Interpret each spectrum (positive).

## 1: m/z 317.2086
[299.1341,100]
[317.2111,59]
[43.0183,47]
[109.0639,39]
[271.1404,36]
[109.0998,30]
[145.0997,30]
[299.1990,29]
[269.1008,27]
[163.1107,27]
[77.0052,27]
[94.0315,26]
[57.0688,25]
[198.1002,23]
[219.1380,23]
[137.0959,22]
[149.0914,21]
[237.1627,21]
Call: Best ion formula, uncertain: C20H29O3+. This spectrum alone may not be enough to confirm it.

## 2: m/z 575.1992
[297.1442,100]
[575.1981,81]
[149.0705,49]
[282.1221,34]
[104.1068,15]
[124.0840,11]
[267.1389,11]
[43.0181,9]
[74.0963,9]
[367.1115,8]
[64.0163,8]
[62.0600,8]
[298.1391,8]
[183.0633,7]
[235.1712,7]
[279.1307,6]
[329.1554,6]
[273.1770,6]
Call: Low-mass fragments fit 104.1068 C5H14NO+, 74.0963 C4H12N+, 62.0600 C2H8NO+, 43.0181 C2H3O+. Commonly read as 104.1068 (choline), though other structures fit. Ranked ion formulas (unconfirmed): C29H32N2NaO9+ (92% of fragment height). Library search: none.

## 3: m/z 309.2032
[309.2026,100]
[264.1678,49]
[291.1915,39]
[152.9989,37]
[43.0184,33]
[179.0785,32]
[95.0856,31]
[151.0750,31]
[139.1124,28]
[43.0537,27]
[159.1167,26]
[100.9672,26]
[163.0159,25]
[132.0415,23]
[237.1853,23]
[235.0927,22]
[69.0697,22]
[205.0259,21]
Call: Best ion formula, uncertain: C18H29O4+. This spectrum alone may not be enough to confirm it.

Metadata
Organism: Homo sapiens
MS platform: 6545 Q-TOF LC/MS
Study: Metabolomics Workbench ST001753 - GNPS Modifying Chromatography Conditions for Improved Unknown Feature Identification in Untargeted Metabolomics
